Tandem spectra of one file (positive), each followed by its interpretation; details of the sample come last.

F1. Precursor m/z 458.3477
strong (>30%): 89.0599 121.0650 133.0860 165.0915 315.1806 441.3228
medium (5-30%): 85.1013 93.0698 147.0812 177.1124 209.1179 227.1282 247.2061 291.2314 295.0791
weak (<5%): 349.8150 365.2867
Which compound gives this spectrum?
Tentatively CCCCCCCCCc1ccc(OCCOCCOCCOCCOCCO)cc1 or a related isomer (C25H44O6, [M+NH4]+). Likely class: Benzene and substituted derivatives. Confidence 0.51. RT = 5.4 min.
Peak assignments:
  85.1013: C6H13+
  93.0698: C7H9+
  121.0650: C8H9O+
  147.0812: C10H11O+
  165.0915: C10H13O2+
  209.1179: C12H17O3+
  227.1282: C12H19O4+
  247.2061: C17H27O+
  315.1806: C16H27O6+
  441.3228: C25H45O6+ loss of NH3
Chance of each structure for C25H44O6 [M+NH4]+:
  CCCCCCC(C)(C)c1ccc(OCCOCCOCCOCCOCCO)cc1: 0.28
  CCCCCCCCCc1ccc(OCCOCCOCCOCCOCCO)cc1: 0.14
  other: 0.58

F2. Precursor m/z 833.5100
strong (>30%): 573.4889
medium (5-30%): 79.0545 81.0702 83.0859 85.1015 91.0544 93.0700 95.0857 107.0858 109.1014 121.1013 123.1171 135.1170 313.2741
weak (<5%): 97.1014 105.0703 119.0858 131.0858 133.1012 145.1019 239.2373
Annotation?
By mass alone: 135.1170 C10H15+, 123.1171 C9H15+, 121.1013 C9H13+, 109.1014 C8H13+, 107.0858 C8H11+, 95.0857 C7H11+, 93.0700 C7H9+, 91.0544 C7H7+, 85.1015 C6H13+, 83.0859 C6H11+, 81.0702 C6H9+, 79.0545 C6H7+. RT = 5.4 min

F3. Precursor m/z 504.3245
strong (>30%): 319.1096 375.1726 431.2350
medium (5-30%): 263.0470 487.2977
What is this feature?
[M+NH4]+ of C29H43O4P; best candidate, uncertain: CC(C)(C)c1cc2c(c(C(C)(C)C)c1)OP(=O)(O)Oc1c(cc(C(C)(C)C)cc1C(C)(C)C)C2. Confidence 0.63. RT = 5.4 min.
Peak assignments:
  263.0470: C13H12O4P+
  319.1096: C17H20O4P+
  375.1726: C21H28O4P+
  431.2350: C25H36O4P+ loss of C4H11N
  487.2977: C29H44O4P+ loss of NH3
Chance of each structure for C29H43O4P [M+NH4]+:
  CC(C)(C)c1cc2c(c(C(C)(C)C)c1)OP(=O)(O)Oc1c(cc(C(C)(C)C)cc1C(C)(C)C)C2: 0.63
  other: 0.37

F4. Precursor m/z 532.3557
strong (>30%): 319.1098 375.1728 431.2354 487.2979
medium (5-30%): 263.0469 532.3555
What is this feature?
Ion formula probably C31H48NO6+. What was isolated is the M+2 isotope of that ion. RT = 5.4 min

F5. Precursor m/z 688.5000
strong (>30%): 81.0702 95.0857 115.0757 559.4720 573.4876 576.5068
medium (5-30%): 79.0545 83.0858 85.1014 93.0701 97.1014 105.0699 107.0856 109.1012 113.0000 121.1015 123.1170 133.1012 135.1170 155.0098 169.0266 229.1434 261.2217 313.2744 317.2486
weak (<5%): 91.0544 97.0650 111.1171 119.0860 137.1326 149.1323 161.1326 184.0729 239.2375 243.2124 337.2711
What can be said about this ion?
By mass alone: 135.1170 C10H15+, 133.1012 C10H13+, 123.1170 C9H15+, 121.1015 C9H13+, 115.0757 C6H11O2+, 109.1012 C8H13+, 107.0856 C8H11+, 105.0699 C8H9+, 97.1014 C7H13+, 95.0857 C7H11+, 93.0701 C7H9+, 85.1014 C6H13+, 83.0858 C6H11+, 81.0702 C6H9+, 79.0545 C6H7+. RT = 5.5 min

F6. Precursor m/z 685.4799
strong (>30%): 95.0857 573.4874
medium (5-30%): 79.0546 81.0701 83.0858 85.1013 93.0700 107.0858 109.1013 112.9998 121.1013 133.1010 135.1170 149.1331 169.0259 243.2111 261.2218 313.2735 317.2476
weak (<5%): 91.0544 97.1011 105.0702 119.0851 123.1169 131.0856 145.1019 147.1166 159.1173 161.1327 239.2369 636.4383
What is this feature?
Tentatively CCC=CCC=CCC=CCCCCCCCC(=O)OC(COC(=O)CCCCCCCCCCCCCCC)COP(=O)(O)OC or a related isomer (C38H69O8P, [M+H]+). Likely class: Glycerophospholipids. Confidence 0.56. RT = 5.5 min.
Peak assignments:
  79.0546: C6H7+
  81.0701: C6H9+
  83.0858: C6H11+
  85.1013: C6H13+
  91.0544: C7H7+
  93.0700: C7H9+
  95.0857: C7H11+
  105.0702: C8H9+
  107.0858: C8H11+
  109.1013: C8H13+
  112.9998: CH6O4P+
  119.0851: C9H11+
  121.1013: C9H13+
  123.1169: C9H15+
  131.0856: C10H11+
  133.1010: C10H13+
  135.1170: C10H15+
  147.1166: C11H15+
  149.1331: C11H17+
  159.1173: C12H15+
  161.1327: C12H17+
  169.0259: C4H10O5P+
  243.2111: C18H27+
  261.2218: C18H29O+
  313.2735: C19H37O3+
  317.2476: C21H33O2+
  573.4874: C37H65O4+
Chance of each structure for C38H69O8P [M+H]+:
  CCC=CCC=CCC=CCCCCCCCC(=O)OC(COC(=O)CCCCCCCCCCCCCCC)COP(=O)(O)OC: 0.56
  CCC=CCC=CCC=CCCCCCCCC(=O)OCC(COP(=O)(O)OC)OC(=O)CCCCCCCCCCCCCCC (in silico): 0.05
  other: 0.39

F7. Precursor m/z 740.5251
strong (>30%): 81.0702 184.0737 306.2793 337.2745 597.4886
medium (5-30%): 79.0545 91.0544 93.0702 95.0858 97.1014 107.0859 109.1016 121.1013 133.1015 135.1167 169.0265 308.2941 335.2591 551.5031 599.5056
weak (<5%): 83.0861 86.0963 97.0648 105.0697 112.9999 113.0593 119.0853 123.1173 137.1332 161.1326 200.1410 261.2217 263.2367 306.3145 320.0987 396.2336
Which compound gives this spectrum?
Ion formula probably C41H75NO8P+. Likely class: Glycerophospholipids. A better scan would help confirm this. Confidence 0.85. RT = 5.7 min.
Peak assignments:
  79.0545: C6H7+
  81.0702: C6H9+
  83.0861: C6H11+
  86.0963: C5H12N+
  91.0544: C7H7+
  93.0702: C7H9+
  95.0858: C7H11+
  97.1014: C7H13+
  107.0859: C8H11+
  109.1016: C8H13+
  119.0853: C9H11+
  121.1013: C9H13+
  133.1015: C10H13+
  135.1167: C10H15+
  169.0265: C4H10O5P+
  184.0737: C5H15NO4P+
  306.2793: C20H36NO+
  308.2941: C20H38NO+
  335.2591: C21H35O3+
  337.2745: C21H37O3+
  551.5031: C35H67O4+
  599.5056: C39H67O4+

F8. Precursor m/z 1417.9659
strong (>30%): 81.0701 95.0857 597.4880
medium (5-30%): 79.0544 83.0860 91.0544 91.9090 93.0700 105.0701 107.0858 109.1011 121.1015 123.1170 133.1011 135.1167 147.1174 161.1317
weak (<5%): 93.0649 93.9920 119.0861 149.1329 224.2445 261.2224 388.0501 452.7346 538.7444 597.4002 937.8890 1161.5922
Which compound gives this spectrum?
By mass alone: 147.1174 C11H15+, 135.1167 C10H15+, 133.1011 C10H13+, 123.1170 C9H15+, 121.1015 C9H13+, 109.1011 C8H13+, 107.0858 C8H11+, 105.0701 C8H9+, 95.0857 C7H11+, 93.0700 C7H9+, 91.0544 C7H7+, 83.0860 C6H11+, 81.0701 C6H9+, 79.0544 C6H7+. RT = 5.7 min

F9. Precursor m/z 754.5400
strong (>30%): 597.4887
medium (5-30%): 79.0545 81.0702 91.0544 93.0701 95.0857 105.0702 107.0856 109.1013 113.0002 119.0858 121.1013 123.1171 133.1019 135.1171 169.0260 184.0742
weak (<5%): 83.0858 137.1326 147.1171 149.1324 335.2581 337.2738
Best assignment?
Likely the lipid PA 39:5 (C42H73O8P, [M+NH4]+). Confidence 0.81. RT = 5.8 min.
Peak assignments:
  79.0545: C6H7+
  81.0702: C6H9+
  91.0544: C7H7+
  93.0701: C7H9+
  95.0857: C7H11+
  105.0702: C8H9+
  107.0856: C8H11+
  109.1013: C8H13+
  113.0002: CH6O4P+
  119.0858: C9H11+
  121.1013: C9H13+
  123.1171: C9H15+
  133.1019: C10H13+
  135.1171: C10H15+
  169.0260: C4H10O5P+
  184.0742: C5H15NO4P+
  335.2581: C21H35O3+
  337.2738: C21H37O3+

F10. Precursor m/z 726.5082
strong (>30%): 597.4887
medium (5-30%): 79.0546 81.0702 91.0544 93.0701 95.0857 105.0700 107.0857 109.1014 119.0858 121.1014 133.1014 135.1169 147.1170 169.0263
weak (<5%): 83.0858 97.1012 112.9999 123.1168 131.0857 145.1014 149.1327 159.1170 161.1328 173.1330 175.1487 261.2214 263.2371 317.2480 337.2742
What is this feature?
Tentatively CCC=CCC=CCC=CCCCCCCCC(=O)OC(COC(=O)CCCCCCCC=CCC=CCCCCC)COP(=O)(O)OC or a related isomer (C40H69O8P, [M+NH4]+). Likely class: Glycerophospholipids. Confidence 0.66. RT = 5.8 min.
Peak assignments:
  79.0546: C6H7+
  81.0702: C6H9+
  83.0858: C6H11+
  91.0544: C7H7+
  93.0701: C7H9+
  95.0857: C7H11+
  105.0700: C8H9+
  107.0857: C8H11+
  109.1014: C8H13+
  112.9999: CH6O4P+
  119.0858: C9H11+
  121.1014: C9H13+
  123.1168: C9H15+
  133.1014: C10H13+
  135.1169: C10H15+
  147.1170: C11H15+
  149.1327: C11H17+
  161.1328: C12H17+
  169.0263: C4H10O5P+
  261.2214: C18H29O+
Chance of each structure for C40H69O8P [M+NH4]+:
  CCC=CCC=CCC=CCCCCCCCC(=O)OC(COC(=O)CCCCCCCC=CCC=CCCCCC)COP(=O)(O)OC: 0.66
  CCC=CCC=CCC=CCCCCCCCCCC(=O)OC(COC(=O)CCCCCCCC=CCC=CCCC)COP(=O)(O)OC: 0.04
  other: 0.30

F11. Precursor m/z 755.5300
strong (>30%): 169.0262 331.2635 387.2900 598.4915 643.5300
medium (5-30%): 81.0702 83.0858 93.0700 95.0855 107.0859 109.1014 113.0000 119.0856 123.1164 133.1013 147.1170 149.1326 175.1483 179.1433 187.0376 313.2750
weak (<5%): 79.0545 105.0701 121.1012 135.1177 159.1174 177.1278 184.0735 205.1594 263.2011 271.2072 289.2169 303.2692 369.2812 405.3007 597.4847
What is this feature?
By mass alone: 149.1326 C11H17+, 147.1170 C11H15+, 133.1013 C10H13+, 123.1164 C9H15+, 119.0856 C9H11+, 109.1014 C8H13+, 107.0859 C8H11+, 95.0855 C7H11+, 93.0700 C7H9+, 83.0858 C6H11+, 81.0702 C6H9+. RT = 5.9 min

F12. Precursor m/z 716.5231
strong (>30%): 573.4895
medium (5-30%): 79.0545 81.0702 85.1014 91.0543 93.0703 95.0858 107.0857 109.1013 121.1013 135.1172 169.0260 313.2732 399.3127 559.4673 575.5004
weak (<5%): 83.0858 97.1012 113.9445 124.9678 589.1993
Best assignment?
C39H75NO8P+; most likely C39H71O8P as [M+NH4]+. No structure assigned. Likely class: Glycerophospholipids. Confidence 0.97. RT = 6.0 min.
Peak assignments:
  79.0545: C6H7+
  81.0702: C6H9+
  83.0858: C6H11+
  85.1014: C6H13+
  91.0543: C7H7+
  93.0703: C7H9+
  95.0858: C7H11+
  107.0857: C8H11+
  109.1013: C8H13+
  121.1013: C9H13+
  135.1172: C10H15+
  169.0260: C4H10O5P+
  313.2732: C19H37O3+
  399.3127: C23H43O5+
  573.4895: C37H65O4+
Chance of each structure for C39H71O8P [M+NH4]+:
  CCC=CCC=CCC=CCCCCCCCC(=O)OC(COC(=O)CCCCCCCCCCCCCCC)COP(=O)(O)OCC: 0.30
  CCC=CCC=CCC=CCCCCCCCCCC(=O)OC(COC(=O)CCCCCCCCCCCCC)COP(=O)(O)OCC: 0.05
  CCC=CCC=CCC=CCCCCCCCC(=O)OCC(COP(=O)(O)OCC)OC(=O)CCCCCCCCCCCCCCC (in silico): 0.04
  other: 0.61

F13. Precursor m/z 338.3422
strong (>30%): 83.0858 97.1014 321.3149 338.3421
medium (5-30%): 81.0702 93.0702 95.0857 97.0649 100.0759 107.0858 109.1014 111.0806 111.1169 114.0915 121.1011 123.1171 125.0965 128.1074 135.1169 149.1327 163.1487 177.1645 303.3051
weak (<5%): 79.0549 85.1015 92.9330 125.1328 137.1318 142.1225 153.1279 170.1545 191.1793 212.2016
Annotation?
C22H44NO+; most likely C22H43NO as [M+H]+. No structure assigned. Likely class: Fatty Acyls. Confidence 0.97. RT = 6.2 min.
Peak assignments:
  79.0549: C6H7+
  81.0702: C6H9+
  83.0858: C6H11+
  85.1015: C6H13+
  93.0702: C7H9+
  95.0857: C7H11+
  97.0649: C6H9O+
  97.1014: C7H13+
  100.0759: C5H10NO+
  107.0858: C8H11+
  109.1014: C8H13+
  111.0806: C7H11O+
  111.1169: C8H15+
  114.0915: C6H12NO+
  121.1011: C9H13+
  123.1171: C9H15+
  125.0965: C8H13O+
  125.1328: C9H17+
  128.1074: C7H14NO+
  135.1169: C10H15+
  137.1318: C10H17+
  142.1225: C8H16NO+
  149.1327: C11H17+
  153.1279: C10H17O+
  163.1487: C12H19+
  170.1545: C10H20NO+
  177.1645: C13H21+
  212.2016: C13H26NO+
  303.3051: C22H39+ loss of H2O + NH3
  321.3149: C22H41O+ loss of NH3
  338.3421: C22H44NO+ precursor

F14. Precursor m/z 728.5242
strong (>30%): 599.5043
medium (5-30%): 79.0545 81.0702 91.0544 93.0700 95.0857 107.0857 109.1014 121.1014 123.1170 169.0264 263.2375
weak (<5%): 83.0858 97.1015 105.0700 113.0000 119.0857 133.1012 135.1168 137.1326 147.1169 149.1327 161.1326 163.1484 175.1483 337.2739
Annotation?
Likely CCCCCC=CCC=CCCCCCCCC(=O)OCC(COP(=O)(O)OC)OC(=O)CCCCCCCC=CCC=CCCCCC or a close isomer (C40H71O8P, [M+NH4]+). Likely class: Glycerophospholipids. Confidence 0.74. RT = 6.3 min.
Peak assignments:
  79.0545: C6H7+
  81.0702: C6H9+
  83.0858: C6H11+
  91.0544: C7H7+
  93.0700: C7H9+
  95.0857: C7H11+
  107.0857: C8H11+
  109.1014: C8H13+
  121.1014: C9H13+
  123.1170: C9H15+
  133.1012: C10H13+
  135.1168: C10H15+
  169.0264: C4H10O5P+
  263.2375: C18H31O+
  599.5043: C39H67O4+
Chance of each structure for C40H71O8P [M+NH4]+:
  CCCCCC=CCC=CCCCCCCCC(=O)OCC(COP(=O)(O)OC)OC(=O)CCCCCCCC=CCC=CCCCCC: 0.74
  CCC=CCC=CCC=CCCCCCCCCCC(=O)OC(COC(=O)CCCCCCCC=CCCCCCC)COP(=O)(O)OC: 0.03
  other: 0.23

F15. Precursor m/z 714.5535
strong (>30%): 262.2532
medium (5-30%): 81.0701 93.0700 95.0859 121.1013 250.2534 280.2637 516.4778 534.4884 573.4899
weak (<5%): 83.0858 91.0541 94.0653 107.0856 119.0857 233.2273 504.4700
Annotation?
Tentatively the lipid HexCer 34:2;O3 (C40H75NO9, [M+H]+). Confidence 0.63. RT = 6.3 min.
Peak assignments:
  81.0701: C6H9+
  93.0700: C7H9+
  94.0653: C6H8N+
  95.0859: C7H11+
  121.1013: C9H13+
  250.2534: C17H32N+
  262.2532: C18H32N+
  280.2637: C18H34NO+
  516.4778: C34H62NO2+
  534.4884: C34H64NO3+
  573.4899: C37H65O4+

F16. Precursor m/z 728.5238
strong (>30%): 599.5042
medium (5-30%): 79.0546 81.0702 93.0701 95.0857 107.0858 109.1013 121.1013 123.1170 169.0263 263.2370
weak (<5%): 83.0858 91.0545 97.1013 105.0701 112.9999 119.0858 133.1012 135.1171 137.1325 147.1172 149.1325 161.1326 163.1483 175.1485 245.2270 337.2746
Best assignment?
Likely CCCCCC=CCC=CCCCCCCCC(=O)OCC(COP(=O)(O)OC)OC(=O)CCCCCCCC=CCC=CCCCCC or a close isomer (C40H71O8P, [M+NH4]+). Likely class: Glycerophospholipids. Confidence 0.74. RT = 6.6 min.
Peak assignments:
  79.0546: C6H7+
  81.0702: C6H9+
  83.0858: C6H11+
  93.0701: C7H9+
  95.0857: C7H11+
  107.0858: C8H11+
  109.1013: C8H13+
  121.1013: C9H13+
  123.1170: C9H15+
  133.1012: C10H13+
  135.1171: C10H15+
  169.0263: C4H10O5P+
  263.2370: C18H31O+
  599.5042: C39H67O4+
Chance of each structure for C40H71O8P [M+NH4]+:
  CCCCCC=CCC=CCCCCCCCC(=O)OCC(COP(=O)(O)OC)OC(=O)CCCCCCCC=CCC=CCCCCC: 0.74
  CCC=CCC=CCC=CCCCCCCCCCC(=O)OC(COC(=O)CCCCCCCC=CCCCCCC)COP(=O)(O)OC: 0.03
  other: 0.23

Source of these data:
Organism or sample type: Cucumis melo
Mass spectrometer: Q Exactive
Study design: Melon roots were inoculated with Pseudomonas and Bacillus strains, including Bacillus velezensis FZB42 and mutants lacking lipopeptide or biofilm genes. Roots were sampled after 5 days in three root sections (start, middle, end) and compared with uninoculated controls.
This injection: time: 5 days; treatment: uninoculated control; material: root, end section
Data set: bacterized roots
